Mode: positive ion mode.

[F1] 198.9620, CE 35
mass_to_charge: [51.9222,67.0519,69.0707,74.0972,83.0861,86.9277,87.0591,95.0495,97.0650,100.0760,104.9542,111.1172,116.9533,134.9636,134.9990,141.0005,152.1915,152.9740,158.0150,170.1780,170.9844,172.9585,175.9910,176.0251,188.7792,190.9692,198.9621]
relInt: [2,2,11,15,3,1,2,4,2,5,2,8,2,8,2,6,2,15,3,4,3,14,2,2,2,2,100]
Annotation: Unassigned. The spectrum may be mixed. RT = 23.6 min

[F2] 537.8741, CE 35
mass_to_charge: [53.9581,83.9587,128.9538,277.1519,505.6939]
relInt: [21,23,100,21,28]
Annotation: Likely inorganic or metal-containing ion. RT = 24.0 min

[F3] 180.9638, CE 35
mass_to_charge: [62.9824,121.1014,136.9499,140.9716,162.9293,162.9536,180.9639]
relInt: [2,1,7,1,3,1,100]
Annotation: Likely inorganic or metal-containing ion. RT = 24.0 min

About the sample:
Instrument: Q Exactive
Dose: 90 nM
Latitude and longitude as deposited: 48.15 N, 123.01 W
Setting: Puget Sound seawater, 8 m depth, summer
Material: marine particulate matter on filter
Time: 24 hours
Treatment: 13C7,15N-labelled homarine
Method: HILIC positive mode DDA
Project: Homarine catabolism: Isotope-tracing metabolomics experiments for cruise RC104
